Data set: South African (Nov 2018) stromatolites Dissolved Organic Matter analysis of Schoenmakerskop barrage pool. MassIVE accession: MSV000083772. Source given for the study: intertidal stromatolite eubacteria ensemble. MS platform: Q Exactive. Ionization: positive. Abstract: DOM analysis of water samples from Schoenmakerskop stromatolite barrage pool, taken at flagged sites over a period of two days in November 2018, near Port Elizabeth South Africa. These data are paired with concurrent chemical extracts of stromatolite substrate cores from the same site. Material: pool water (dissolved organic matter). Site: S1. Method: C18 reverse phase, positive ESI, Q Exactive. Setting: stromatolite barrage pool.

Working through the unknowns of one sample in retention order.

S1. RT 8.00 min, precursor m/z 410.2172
393.1912 ... 50 C21H29O7+ (NH3 lost), 392.2950 ... 56, 375.2183 ... 42, 375.1797 ... 100 C21H27O6+ (H2O + NH3 lost), 361.1648 ... 23 C20H25O6+ (CH7NO lost), 357.2064 ... 32, 347.1855 ... 51 C20H27O5+ (CH5NO2 lost), 329.1750 ... 34 C20H25O4+ (CH7NO3 lost), 315.1594 ... 24 C19H23O4+ (C2H9NO3 lost), 187.1118 ... 31 C13H15O+, 173.0960 ... 22 C12H13O+, 171.0802 ... 24 C12H11O+, 107.0856 ... 22 C8H11+, 101.0598 ... 52 C5H9O2+
ID: C21H32NO7+; most likely C21H28O7 as [M+NH4]+. No structure assigned.

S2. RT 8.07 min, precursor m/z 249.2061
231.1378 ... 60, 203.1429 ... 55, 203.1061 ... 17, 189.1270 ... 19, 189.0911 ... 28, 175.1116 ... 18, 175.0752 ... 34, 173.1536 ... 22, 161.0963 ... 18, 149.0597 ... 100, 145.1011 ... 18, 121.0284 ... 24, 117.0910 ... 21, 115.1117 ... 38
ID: C13H29O4+; most likely C13H28O4 as [M+H]+. No structure assigned. Some main peaks are unassigned, so the spectrum may be mixed.

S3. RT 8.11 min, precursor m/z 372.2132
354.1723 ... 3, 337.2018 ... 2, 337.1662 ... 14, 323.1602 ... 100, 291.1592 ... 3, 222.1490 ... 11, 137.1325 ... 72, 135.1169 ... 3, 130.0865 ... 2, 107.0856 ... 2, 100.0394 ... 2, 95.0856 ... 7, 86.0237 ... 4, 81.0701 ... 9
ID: Candidate ion formulas, none certain: C17H30N3O6+ (84% of fragment height). The first would be C17H29N3O6 as [M+H]+. Assuming C17H30N3O6+: peaks explained: 323.1602 C16H23N2O5+, 222.1490 C13H20NO2+, 137.1325 C10H17+, 95.0856 C7H11+, 81.0701 C6H9+. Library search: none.

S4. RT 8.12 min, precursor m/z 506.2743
489.2605 ... 48, 489.2104 ... 39, 471.2459 ... 100, 471.1967 ... 43, 453.2246 ... 33, 443.1954 ... 38, 425.2412 ... 39 C22H35NO7+•, 425.1928 ... 31, 407.2249 ... 34, 203.1064 ... 33 C13H15O2+, 161.0965 ... 29 C11H13O+, 133.1010 ... 30 C10H13+, 107.0854 ... 31 C8H11+, 95.0856 ... 33 C7H11+
ID: Tentative composition C27H40NO8+.

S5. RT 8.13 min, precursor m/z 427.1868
234.1126 ... 100 C13H16NO3+ (C10H11NO3 lost), 173.0962 ... 25 C12H13O+, 161.0962 ... 8 C11H13O+, 147.0804 ... 5 C10H11O+, 145.1012 ... 3, 135.0804 ... 9 C9H11O+, 100.0393 ... 4 C4H6NO2+
ID: [M+H]+ of C23H26N2O6; best candidate, uncertain: CC(C)(c1ccc(OCC2CNC(=O)O2)cc1)c1ccc(OCC2CNC(=O)O2)cc1.
Candidates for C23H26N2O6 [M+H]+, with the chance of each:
  CC(C)(c1ccc(OCC2CNC(=O)O2)cc1)c1ccc(OCC2CNC(=O)O2)cc1: 0.56
  not listed: 0.44

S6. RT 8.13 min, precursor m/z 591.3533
591.3484 ... 14 precursor, 415.3212 ... 11 C27H43O3+ (C6H8O6 lost), 271.2058 ... 100 C19H27O+, 253.1952 ... 60 C19H25+, 197.1321 ... 7 C15H17+, 159.1171 ... 13 C12H15+, 157.1012 ... 22 C12H13+, 147.1169 ... 10 C11H15+, 133.1008 ... 8 C10H13+, 121.1014 ... 14 C9H13+, 115.0754 ... 25 C6H11O2+, 109.1013 ... 9 C8H13+, 107.0855 ... 8 C8H11+, 97.0648 ... 8 C6H9O+
ID: C33H51O9+; most likely C33H50O9 as [M+H]+. No structure assigned.
Candidates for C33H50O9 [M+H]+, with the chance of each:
  CC1CCC2(OC1)OC1CC3C4CC=C5CC(OC(=O)C(O)C(O)C(O)C(O)C=O)CCC5(C)C4CCC3(C)C1C2C: 0.20
  CC1CCC2(OC1)OC1CC3C4CC=C5CC(OC6OC(C(=O)O)C(O)C(O)C6O)CCC5(C)C4CCC3(C)C1C2C (in silico): 0.14
  not listed: 0.66

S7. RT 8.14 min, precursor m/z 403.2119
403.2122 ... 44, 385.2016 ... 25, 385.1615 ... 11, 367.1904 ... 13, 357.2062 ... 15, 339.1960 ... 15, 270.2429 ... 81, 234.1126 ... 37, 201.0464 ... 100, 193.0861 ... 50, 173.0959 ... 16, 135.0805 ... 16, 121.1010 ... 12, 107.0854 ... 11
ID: Tentative composition C23H31O6+.

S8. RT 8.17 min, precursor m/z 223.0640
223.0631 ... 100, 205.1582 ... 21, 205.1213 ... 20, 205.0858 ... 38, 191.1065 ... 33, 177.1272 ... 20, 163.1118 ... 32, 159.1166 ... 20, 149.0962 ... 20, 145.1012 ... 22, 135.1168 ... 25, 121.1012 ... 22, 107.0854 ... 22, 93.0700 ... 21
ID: Low-mass fragments fit 107.0854 C8H11+, 93.0700 C7H9+. No confident formula. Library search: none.

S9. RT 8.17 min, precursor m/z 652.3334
473.2538 ... 19 C27H37O7+ (C6H13NO5 lost), 455.2430 ... 100 C27H35O6+ (C6H15NO6 lost), 363.1966 ... 7, 319.1938 ... 7, 265.1432 ... 11 C15H21O4+, 191.1065 ... 9 C12H15O2+, 173.0961 ... 15 C12H13O+, 163.1117 ... 11 C11H15O+, 145.1012 ... 11 C11H13+, 131.0856 ... 12 C10H11+, 129.0698 ... 7 C10H9+, 119.0854 ... 9 C9H11+, 117.0700 ... 9 C9H9+, 91.0543 ... 8 C7H7+
ID: C33H50NO12+; most likely C33H46O12 as [M+NH4]+. No structure assigned.

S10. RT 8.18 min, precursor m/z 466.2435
466.2437 ... 36 precursor, 449.2169 ... 51 C24H33O8+ (NH3 lost), 431.2034 ... 100, 417.1917 ... 23 C23H29O7+ (CH7NO lost), 413.1899 ... 48, 403.2131 ... 65, 385.2009 ... 38 C23H29O5+ (CH7NO3 lost), 325.2401 ... 28 C22H31NO+•, 251.2007 ... 25 C16H27O2+, 133.1012 ... 23 C10H13+, 121.1010 ... 24 C9H13+, 111.0806 ... 26 C7H11O+, 109.1015 ... 23 C8H13+, 95.0857 ... 30 C7H11+
ID: Ion formula C24H36NO8+; adduct and structure open.

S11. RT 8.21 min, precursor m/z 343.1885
343.1909 ... 20 precursor, 325.2133 ... 8, 325.1445 ... 7, 255.1712 ... 6 C11H28O4P+ (C3H4O3 lost), 243.0993 ... 100 C8H20O6P+ (C6H12O lost), 199.0729 ... 29 C6H16O5P+ (C8H16O2 lost), 187.0365 ... 11 C4H12O6P+ (C10H20O lost), 169.0261 ... 6 C4H10O5P+ (C10H22O2 lost), 143.0104 ... 87 C2H8O5P+, 124.9998 ... 31 C2H6O4P+, 101.0961 ... 61 C6H13O+, 98.9842 ... 88 H4O4P+, 89.0598 ... 13 C4H9O2+, 83.0857 ... 50 C6H11+
ID: [M+H]+ of C14H31O7P; best candidate, uncertain: bis(2-butoxyethyl) 2-hydroxyethyl phosphate, CCCCOCCOP(=O)(OCCO)OCCOCCCC. Likely class: Organic phosphoric acids and derivatives.
Candidates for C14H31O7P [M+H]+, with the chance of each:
  bis(2-butoxyethyl) 2-hydroxyethyl phosphate, CCCCOCCOP(=O)(OCCO)OCCOCCCC: 0.63
  CCCCOCCOCCOP(=O)(O)OCCOCCCC (in silico): 0.05
  not listed: 0.32

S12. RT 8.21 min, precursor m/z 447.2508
429.2329 ... 2, 291.1494 ... 2, 252.1248 ... 5 C14H14N5+ (C11H17NO2 lost), 235.0979 ... 61 C14H11N4+, 207.0916 ... 21 C14H11N2+, 206.0835 ... 2, 196.1332 ... 30 C11H18NO2+, 190.0651 ... 6 C14H8N+, 180.0807 ... 5 C13H10N+, 168.1383 ... 59 C10H18NO+, 84.0809 ... 100 C5H10N+
ID: [M+H]+ of C25H30N6O2, probably CCCCC(=O)NC1(C(=O)NCc2ccc(-c3ccccc3-c3nn[nH]n3)cc2)CCCC1. Likely class: Benzene and substituted derivatives.
Candidates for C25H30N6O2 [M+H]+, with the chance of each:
  CCCCC(=O)NC1(C(=O)NCc2ccc(-c3ccccc3-c3nn[nH]n3)cc2)CCCC1: 0.76
  not listed: 0.24

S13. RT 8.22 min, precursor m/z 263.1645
263.1639 ... 100 precursor, 245.1536 ... 16 C16H21O2+ (H2O lost), 245.1176 ... 16, 217.1225 ... 10 C14H17O2+ (C2H6O lost), 207.1015 ... 9 C12H15O3+ (C4H8 lost), 203.1428 ... 15 C14H19O+ (C2H4O2 lost), 203.1067 ... 18 C13H15O2+ (C3H8O lost), 189.0910 ... 14 C12H13O2+ (C4H10O lost), 161.0960 ... 14 C11H13O+ (C5H10O2 lost), 147.0805 ... 10 C10H11O+ (C6H12O2 lost), 133.1012 ... 9 C10H13+ (C6H10O3 lost), 125.0428 ... 14, 124.0394 ... 21, 119.0855 ... 9 C9H11+ (C7H12O3 lost)
ID: Ion formula C16H23O3+; adduct and structure open.

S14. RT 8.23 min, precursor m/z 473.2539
473.2599 ... 57, 455.2518 ... 100, 367.1909 ... 59 C23H27O4+ (C4H10O3 lost), 279.1385 ... 48 C19H19O2+ (C8H18O5 lost), 175.1119 ... 50 C12H15O+, 173.0962 ... 59 C12H13O+, 161.0963 ... 71 C11H13O+, 145.1009 ... 63 C11H13+, 133.1009 ... 50 C10H13+, 131.0858 ... 49 C10H11+, 123.0801 ... 48 C8H11O+, 119.0855 ... 76 C9H11+, 107.0855 ... 54 C8H11+, 81.0701 ... 59 C6H9+
ID: Ion formula C27H37O7+; adduct and structure open.
Candidates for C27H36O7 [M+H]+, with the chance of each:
  3-Deoxy-3Beta-Hydroxyangolensic Acid Methyl Ester, C=C1C2CCC3(C)C(c4ccoc4)OC(=O)CC13OC1CC(O)C(C)(C)C(CC(=O)OC)C12C: 0.06
  COC(=O)CC1C(C)(C)C(=O)CC2OC3CC4(C)C(c5ccoc5)CC(O)C45OC5(C)C3C21C: 0.04
  COC(=O)CC1C2(C)C3=C(C)C(C4CCOC4)CC3OC2C2OC(=O)C3(C)CCC(=O)C1(C)C23: 0.04
  not listed: 0.86

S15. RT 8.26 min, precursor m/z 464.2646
447.1938 ... 72, 429.2360 ... 100, 429.1864 ... 54, 423.1741 ... 40, 411.2198 ... 67, 401.2423 ... 32, 401.1901 ... 35, 383.2266 ... 45, 383.1794 ... 39, 365.2107 ... 33 C24H29O3+ (CH9NO4 lost), 133.1011 ... 34 C10H13+, 121.1012 ... 28 C9H13+, 119.0855 ... 28 C9H11+, 107.0855 ... 31 C8H11+
ID: C25H38NO7+; most likely C25H34O7 as [M+NH4]+. No structure assigned.

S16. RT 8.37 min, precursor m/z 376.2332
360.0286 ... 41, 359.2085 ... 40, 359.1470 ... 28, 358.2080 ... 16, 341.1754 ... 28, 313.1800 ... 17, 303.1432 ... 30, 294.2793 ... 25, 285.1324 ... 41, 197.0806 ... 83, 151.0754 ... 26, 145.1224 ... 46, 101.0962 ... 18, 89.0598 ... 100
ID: Candidate ion formulas, none certain: C18H34NO7+ (49% of fragment height). The first would be C18H30O7 as [M+NH4]+. Assuming C18H34NO7+: fragment formulas: 303.1432 C14H23O7+, 197.0806 C10H13O4+, 151.0754 C9H11O2+, 145.1224 C8H17O2+, 101.0962 C6H13O+, 89.0598 C4H9O2+. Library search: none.

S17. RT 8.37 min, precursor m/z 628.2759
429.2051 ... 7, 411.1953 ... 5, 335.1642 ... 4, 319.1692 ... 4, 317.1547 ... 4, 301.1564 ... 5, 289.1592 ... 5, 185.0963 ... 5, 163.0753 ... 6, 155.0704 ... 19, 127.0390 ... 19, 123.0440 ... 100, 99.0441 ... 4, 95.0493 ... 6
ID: Low-mass fragments fit 155.0704 C8H11O3+, 127.0390 C6H7O3+, 123.0440 C7H7O2+, 95.0493 C6H7O+. No confident formula. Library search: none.

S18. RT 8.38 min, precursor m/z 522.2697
522.2701 ... 36 precursor, 505.2416 ... 47 C27H37O9+ (NH3 lost), 487.2265 ... 100, 469.2117 ... 32, 441.2236 ... 47, 187.1114 ... 36 C13H15O+, 175.1118 ... 34 C12H15O+, 161.0963 ... 35 C11H13O+, 149.0968 ... 33 C10H13O+, 135.0803 ... 31 C9H11O+, 121.1014 ... 38 C9H13+, 109.1013 ... 39 C8H13+, 107.0856 ... 44 C8H11+, 95.0854 ... 31 C7H11+
ID: C27H40NO9+; most likely C27H36O9 as [M+NH4]+. No structure assigned.

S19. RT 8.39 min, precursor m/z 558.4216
541.3920 ... 3, 523.2336 ... 3, 447.3476 ... 2, 291.2164 ... 3, 233.1749 ... 13 C12H25O4+, 175.1329 ... 40 C9H19O3+, 117.0910 ... 100 C6H13O2+, 115.0754 ... 12 C6H11O2+, 101.0962 ... 4, 99.0804 ... 4 C6H11O+
ID: [M+NH4]+ of C27H56O10; best candidate, uncertain: PPG (9), CC(O)COC(C)COC(C)COC(C)COC(C)COC(C)COC(C)COC(C)COC(C)CO. Likely class: Organooxygen compounds.
Candidates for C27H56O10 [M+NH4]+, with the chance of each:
  PPG (9), CC(O)COC(C)COC(C)COC(C)COC(C)COC(C)COC(C)COC(C)COC(C)CO: 0.67
  not listed: 0.33

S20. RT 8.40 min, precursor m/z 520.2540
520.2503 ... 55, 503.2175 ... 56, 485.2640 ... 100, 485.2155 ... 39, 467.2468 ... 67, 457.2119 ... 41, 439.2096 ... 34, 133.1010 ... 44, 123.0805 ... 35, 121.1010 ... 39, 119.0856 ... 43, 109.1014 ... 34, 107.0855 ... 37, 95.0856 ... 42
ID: Precursor loses H2O + NH3 to 485.2155. Low-mass fragments fit 133.1010 C10H13+, 123.0805 C8H11O+, 121.1010 C9H13+, 119.0856 C9H11+, 109.1014 C8H13+, 107.0855 C8H11+, 95.0856 C7H11+. No confident formula. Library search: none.

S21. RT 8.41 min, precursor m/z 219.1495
219.1495 ... 100 precursor, 201.0910 ... 1, 159.1170 ... 2, 137.0710 ... 41 C7H9N2O+ (C6H10 lost), 120.0445 ... 2, 100.1121 ... 5 C6H14N+ (C7H5NO lost), 95.0490 ... 2, 94.0652 ... 69 C6H8N+ (C7H11NO lost), 83.0857 ... 6 C6H11+ (C7H8N2O lost)
ID: [M+H]+ of C13H18N2O, probably 1-cyclohexyl-3-phenylurea, O=C(Nc1ccccc1)NC1CCCCC1. Likely class: Benzene and substituted derivatives.
Candidates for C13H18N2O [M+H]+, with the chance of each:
  1-cyclohexyl-3-phenylurea, O=C(Nc1ccccc1)NC1CCCCC1: 0.76
  not listed: 0.24

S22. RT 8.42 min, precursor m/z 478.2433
461.2108 ... 85, 443.2480 ... 65, 443.1952 ... 100, 425.2391 ... 65, 425.1902 ... 30, 415.2067 ... 51, 397.2469 ... 42, 397.1952 ... 51, 165.0907 ... 32 C10H13O2+, 145.1011 ... 35 C11H13+, 121.1012 ... 35 C9H13+, 119.0856 ... 34 C9H11+, 109.0650 ... 38 C7H9O+, 107.0857 ... 34 C8H11+
ID: C25H36NO8+; most likely C25H32O8 as [M+NH4]+. No structure assigned.

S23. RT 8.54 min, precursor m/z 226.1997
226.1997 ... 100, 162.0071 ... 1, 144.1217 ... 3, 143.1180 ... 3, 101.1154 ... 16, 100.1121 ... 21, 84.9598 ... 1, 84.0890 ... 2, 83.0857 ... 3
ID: C13H24N2O, seen as [M+H]+; assigned to Dicyclohexylurea, O=C(NC1CCCCC1)NC1CCCCC1. Likely class: Organic carbonic acids and derivatives. What was isolated is the M+1 isotope of that ion.

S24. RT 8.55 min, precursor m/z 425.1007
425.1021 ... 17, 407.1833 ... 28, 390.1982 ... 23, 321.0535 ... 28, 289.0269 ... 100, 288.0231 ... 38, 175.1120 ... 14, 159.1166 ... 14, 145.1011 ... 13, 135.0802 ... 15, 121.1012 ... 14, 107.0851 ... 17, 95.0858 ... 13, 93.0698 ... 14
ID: Low-mass fragments fit 159.1166 C12H15+, 145.1011 C11H13+, 135.0802 C9H11O+, 121.1012 C9H13+, 107.0851 C8H11+, 95.0858 C7H11+, 93.0698 C7H9+. No confident formula. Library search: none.

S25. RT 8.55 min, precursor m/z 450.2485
433.2262 ... 70, 415.2117 ... 100 C24H31O6+ (H2O + NH3 lost), 397.2471 ... 33, 397.1965 ... 36, 387.2174 ... 48 C23H31O5+ (CH5NO2 lost), 369.2060 ... 47 C23H29O4+ (CH7NO3 lost), 355.1905 ... 24 C22H27O4+ (C2H9NO3 lost), 159.1165 ... 24 C12H15+, 133.1010 ... 30 C10H13+, 121.1011 ... 26 C9H13+, 119.0855 ... 26 C9H11+, 107.0855 ... 23 C8H11+, 95.0856 ... 33 C7H11+, 81.0701 ... 27 C6H9+
ID: C24H36NO7+; most likely C24H32O7 as [M+NH4]+. No structure assigned.

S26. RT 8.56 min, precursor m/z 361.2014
361.2005 ... 100 precursor, 343.1913 ... 42, 343.1521 ... 23, 329.1745 ... 19 C20H25O4+ (CH4O lost), 315.1963 ... 23 C20H27O3+ (CH2O2 lost), 315.1568 ... 17, 297.1848 ... 16 C20H25O2+ (CH2O2 + H2O lost), 283.1690 ... 16 C19H23O2+ (C2H6O3 lost), 159.1168 ... 16 C12H15+, 127.0390 ... 36 C6H7O3+, 121.1011 ... 16 C9H13+, 109.1014 ... 17 C8H13+, 107.0854 ... 18 C8H11+, 95.0854 ... 16 C7H11+
ID: Ion formula C21H29O5+; adduct and structure open.

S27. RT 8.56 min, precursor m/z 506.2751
489.2551 ... 35, 471.2394 ... 100, 453.2216 ... 53, 443.2503 ... 36 C22H37NO8+•, 425.2330 ... 46 C26H33O5+ (CH7NO3 lost), 175.1115 ... 31 C12H15O+, 159.1171 ... 28 C12H15+, 149.0960 ... 29 C10H13O+, 133.1010 ... 34 C10H13+, 123.0805 ... 29 C8H11O+, 121.1014 ... 41 C9H13+, 119.0854 ... 28 C9H11+, 109.1011 ... 28 C8H13+, 107.0856 ... 29 C8H11+
ID: Tentative composition C27H40NO8+.

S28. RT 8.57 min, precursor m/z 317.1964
299.2005 ... 100, 299.1643 ... 75, 299.1282 ... 44, 271.1693 ... 74, 175.1119 ... 62, 153.1275 ... 50 C10H17O+ (C6H12O5 lost), 145.1013 ... 44 C11H13+ (C5H16O6 lost), 135.1170 ... 50 C10H15+ (C6H14O6 lost), 129.0547 ... 60 C6H9O3+ (C10H20O3 lost), 121.1011 ... 40 C9H13+ (C7H16O6 lost), 111.0441 ... 64 C6H7O2+, 109.1013 ... 45 C8H13+, 107.0856 ... 50 C8H11+, 101.0598 ... 62 C5H9O2+
ID: C16H29O6+; most likely C16H28O6 as [M+H]+. No structure assigned. This scan alone may not settle the call.

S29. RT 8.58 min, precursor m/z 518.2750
501.2505 ... 69, 483.2338 ... 100, 465.2218 ... 28, 455.2523 ... 33 C23H37NO8+•, 437.2292 ... 39, 205.1225 ... 33 C13H17O2+, 189.1274 ... 28 C13H17O+, 161.0966 ... 28 C11H13O+, 159.1174 ... 28 C12H15+, 133.1015 ... 39 C10H13+, 121.1013 ... 30 C9H13+, 119.0854 ... 31 C9H11+, 107.0852 ... 31 C8H11+, 95.0856 ... 36 C7H11+
ID: Tentative composition C28H40NO8+.
